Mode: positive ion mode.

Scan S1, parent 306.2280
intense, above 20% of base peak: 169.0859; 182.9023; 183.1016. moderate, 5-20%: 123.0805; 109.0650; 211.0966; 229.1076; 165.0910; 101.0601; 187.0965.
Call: No confident formula. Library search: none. Retention 3.7 min.

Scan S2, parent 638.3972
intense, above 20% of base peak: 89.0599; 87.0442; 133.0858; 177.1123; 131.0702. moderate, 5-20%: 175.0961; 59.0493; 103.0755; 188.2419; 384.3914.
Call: C27H60NO15+; most likely C27H56O15 as [M+NH4]+. No structure assigned. Estimated probability 0.70. Retention 3.7 min.
Peaks: 177.1123 C8H17O4+; 175.0961 C8H15O4+; 131.0702 C6H11O3+; 103.0755 C5H11O2+; 89.0599 C4H9O2+; 87.0442 C4H7O2+; 59.0493 C3H7O+

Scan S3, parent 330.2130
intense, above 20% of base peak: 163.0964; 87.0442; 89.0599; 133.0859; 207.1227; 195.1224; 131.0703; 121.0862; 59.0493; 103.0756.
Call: C13H32NO8+; most likely C13H28O8 as [M+NH4]+. No structure assigned. Class: Organooxygen compounds. Estimated probability 0.77. Retention 2.9 min.
Possible structures for C13H28O8 [M+NH4]+ (probability): 6% OCCOCCOCCOCCOCCOCC(O)CO; 5% COC(O)COCCOCCOCCOCCOCCO; 89% other
Peaks: 195.1224 C8H19O5+ (C5H13NO3 lost); 163.0964 C7H15O4+ (C6H17NO4 lost); 131.0703 C6H11O3+ (C7H21NO5 lost); 121.0862 C5H13O3+; 103.0756 C5H11O2+; 89.0599 C4H9O2+; 87.0442 C4H7O2+; 59.0493 C3H7O+

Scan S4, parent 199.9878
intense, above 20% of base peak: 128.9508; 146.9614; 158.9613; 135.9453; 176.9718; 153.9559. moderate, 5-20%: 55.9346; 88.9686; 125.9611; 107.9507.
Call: Likely inorganic or metal-containing ion. Estimated probability 0.80. Retention 15.0 min.

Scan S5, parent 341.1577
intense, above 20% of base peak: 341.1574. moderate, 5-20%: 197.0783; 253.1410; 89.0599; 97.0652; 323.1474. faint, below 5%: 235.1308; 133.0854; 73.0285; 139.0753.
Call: C15H26NaO7+; most likely C15H26O7 as [M+Na]+. No structure assigned. Estimated probability 0.78. Retention 3.7 min.
Peaks: 341.1574 precursor; 323.1474 C15H24NaO6+ (H2O lost); 253.1410 C12H22NaO4+ (C3H4O3 lost); 235.1308 C12H20NaO3+ (C3H6O4 lost); 197.0783 C8H14NaO4+ (C7H12O3 lost); 139.0753 C8H11O2+; 97.0652 C6H9O+; 89.0599 C4H9O2+; 73.0285 C3H5O2+

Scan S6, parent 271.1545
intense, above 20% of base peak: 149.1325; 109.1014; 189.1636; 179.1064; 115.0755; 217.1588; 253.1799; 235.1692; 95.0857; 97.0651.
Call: C14H23O5+; most likely C14H22O5 as [M+H]+. No structure assigned. Estimated probability 0.77. Retention 5.6 min.
Peaks: 179.1064 C11H15O2+ (C3H8O3 lost); 149.1325 C11H17+ (C3H6O5 lost); 115.0755 C6H11O2+ (C8H12O3 lost); 109.1014 C8H13+ (C6H10O5 lost); 97.0651 C6H9O+ (C8H14O4 lost); 95.0857 C7H11+ (C7H12O5 lost)

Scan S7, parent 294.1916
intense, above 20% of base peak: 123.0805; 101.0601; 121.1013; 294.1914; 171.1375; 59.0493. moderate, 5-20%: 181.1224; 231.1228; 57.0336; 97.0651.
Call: C13H28NO6+; most likely C13H24O6 as [M+NH4]+. No structure assigned. Estimated probability 0.77. Retention 3.8 min.
Peaks: 294.1914 precursor; 231.1228 C11H19O5+ (C2H9NO lost); 181.1224 C11H17O2+ (C2H11NO4 lost); 171.1375 C10H19O2+ (C3H9NO4 lost); 123.0805 C8H11O+ (C5H17NO5 lost); 121.1013 C9H13+ (C4H15NO6 lost); 101.0601 C5H9O2+ (C8H19NO4 lost); 97.0651 C6H9O+ (C7H19NO5 lost); 59.0493 C3H7O+; 57.0336 C3H5O+

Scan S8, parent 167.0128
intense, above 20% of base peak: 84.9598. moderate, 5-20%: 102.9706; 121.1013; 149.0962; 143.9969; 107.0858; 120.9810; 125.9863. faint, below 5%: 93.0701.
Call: Likely inorganic or metal-containing ion. A better scan would help confirm this. Estimated probability 0.71. Retention 3.2 min.

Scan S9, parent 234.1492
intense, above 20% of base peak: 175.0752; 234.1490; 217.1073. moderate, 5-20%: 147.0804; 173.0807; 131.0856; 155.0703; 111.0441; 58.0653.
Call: Best ion formula, uncertain: C14H20NO2+. Estimated probability 0.81. Retention 2.8 min.
Peaks: 234.1490 precursor; 175.0752 C11H11O2+ (C3H9N lost); 147.0804 C10H11O+ (C4H9NO lost); 131.0856 C10H11+ (C4H9NO2 lost); 111.0441 C6H7O2+ (C8H13N lost); 58.0653 C3H8N+ (C11H12O2 lost)

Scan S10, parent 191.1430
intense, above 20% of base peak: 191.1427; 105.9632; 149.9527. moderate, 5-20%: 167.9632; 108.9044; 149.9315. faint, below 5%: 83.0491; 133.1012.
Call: Best ion formula, uncertain: C13H19O+. Much of the strong signal is not assigned to this ion. Retention 6.7 min.

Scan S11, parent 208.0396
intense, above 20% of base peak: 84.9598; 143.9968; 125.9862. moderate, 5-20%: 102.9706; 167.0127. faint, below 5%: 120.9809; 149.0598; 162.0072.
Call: Probably not a sample metabolite as such: calcium adduct ion, CaC7H10N3O2+. Estimated probability 0.80. Retention 5.1 min.

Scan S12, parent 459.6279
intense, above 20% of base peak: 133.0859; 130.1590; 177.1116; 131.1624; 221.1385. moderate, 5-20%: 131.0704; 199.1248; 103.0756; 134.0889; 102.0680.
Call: Small ions: 130.1590 C8H20N+. No confident formula. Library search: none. Retention 4.4 min.

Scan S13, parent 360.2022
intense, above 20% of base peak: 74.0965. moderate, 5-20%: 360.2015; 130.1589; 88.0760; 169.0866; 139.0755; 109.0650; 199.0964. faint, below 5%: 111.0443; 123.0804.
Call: Best ion formula, uncertain: C17H30NO7+. Estimated probability 0.53. Retention 3.5 min.
Peaks: 360.2015 precursor; 199.0964 C10H15O4+ (C7H15NO3 lost); 169.0866 C9H13O3+ (C8H17NO4 lost); 139.0755 C8H11O2+; 130.1589 C8H20N+; 123.0804 C8H11O+; 111.0443 C6H7O2+; 109.0650 C7H9O+; 88.0760 C4H10NO+; 74.0965 C4H12N+

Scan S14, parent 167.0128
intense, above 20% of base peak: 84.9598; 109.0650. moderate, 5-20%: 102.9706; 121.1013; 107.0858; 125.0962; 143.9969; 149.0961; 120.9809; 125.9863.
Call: Probably not a sample metabolite as such: calcium adduct ion, CaC5H7N2O2+. Estimated probability 0.54. Retention 4.1 min.

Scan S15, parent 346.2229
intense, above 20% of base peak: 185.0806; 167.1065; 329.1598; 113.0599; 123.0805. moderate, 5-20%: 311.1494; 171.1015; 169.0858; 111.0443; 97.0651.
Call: C17H32NO6+; most likely C17H28O6 as [M+NH4]+. No structure assigned. Estimated probability 0.72. Retention 4.2 min.
Peaks: 185.0806 C9H13O4+ (C8H19NO2 lost); 171.1015 C9H15O3+ (C8H17NO3 lost); 169.0858 C9H13O3+ (C8H19NO3 lost); 167.1065 C10H15O2+ (C7H17NO4 lost); 123.0805 C8H11O+; 113.0599 C6H9O2+; 111.0443 C6H7O2+; 97.0651 C6H9O+

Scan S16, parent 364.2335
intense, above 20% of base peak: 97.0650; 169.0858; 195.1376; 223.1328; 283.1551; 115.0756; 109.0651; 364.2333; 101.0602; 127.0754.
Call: C17H34NO7+; most likely C17H30O7 as [M+NH4]+. No structure assigned. Estimated probability 0.85. Retention 3.8 min.
Peaks: 364.2333 precursor; 283.1551 C15H23O5+ (C2H11NO2 lost); 195.1376 C12H19O2+ (C5H15NO5 lost); 169.0858 C9H13O3+ (C8H21NO4 lost); 127.0754 C7H11O2+; 115.0756 C6H11O2+; 109.0651 C7H9O+; 101.0602 C5H9O2+; 97.0650 C6H9O+

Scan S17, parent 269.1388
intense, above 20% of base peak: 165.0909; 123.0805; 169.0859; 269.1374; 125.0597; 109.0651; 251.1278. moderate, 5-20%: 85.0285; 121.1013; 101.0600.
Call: Composition C14H21O5+; not identified further. A better scan would help confirm this. Estimated probability 0.97. Retention 4.1 min.
Peaks: 269.1374 precursor; 251.1278 C14H19O4+ (H2O lost); 169.0859 C9H13O3+ (C5H8O2 lost); 165.0909 C10H13O2+ (C4H8O3 lost); 125.0597 C7H9O2+ (C7H12O3 lost); 123.0805 C8H11O+ (C6H10O4 lost); 121.1013 C9H13+ (C5H8O5 lost); 109.0651 C7H9O+ (C7H12O4 lost); 101.0600 C5H9O2+ (C9H12O3 lost); 85.0285 C4H5O2+ (C10H16O3 lost)

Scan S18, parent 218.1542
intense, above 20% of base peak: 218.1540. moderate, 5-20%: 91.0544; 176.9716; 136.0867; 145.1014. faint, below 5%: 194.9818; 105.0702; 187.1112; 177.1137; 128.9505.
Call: C14H20NO+; most likely C14H19NO as [M+H]+. No structure assigned. Estimated probability 0.71. Retention 5.6 min.
Peaks: 218.1540 precursor; 187.1112 C13H15O+ (CH5N lost); 145.1014 C11H13+ (C3H7NO lost); 105.0702 C8H9+ (C6H11NO lost); 91.0544 C7H7+ (C7H13NO lost)

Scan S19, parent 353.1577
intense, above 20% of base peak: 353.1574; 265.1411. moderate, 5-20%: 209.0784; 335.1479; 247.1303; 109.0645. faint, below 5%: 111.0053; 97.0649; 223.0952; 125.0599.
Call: C16H26NaO7+; most likely C16H26O7 as [M+Na]+. No structure assigned. Estimated probability 0.81. Retention 3.6 min.
Peaks: 353.1574 precursor; 335.1479 C16H24NaO6+ (H2O lost); 265.1411 C13H22NaO4+ (C3H4O3 lost); 247.1303 C13H20NaO3+ (C3H6O4 lost); 209.0784 C9H14NaO4+ (C7H12O3 lost); 125.0599 C7H9O2+; 111.0053 C3H4NaO3+; 109.0645 C7H9O+; 97.0649 C6H9O+

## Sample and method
Study organism: Cyanobacteria
MS platform: Q Exactive
Study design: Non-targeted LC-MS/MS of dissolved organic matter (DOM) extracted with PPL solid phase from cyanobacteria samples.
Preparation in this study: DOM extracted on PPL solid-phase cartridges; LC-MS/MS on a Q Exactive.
Dataset: Non-targeted LC-MS/MS from Cyano-DOM PPL Extracts
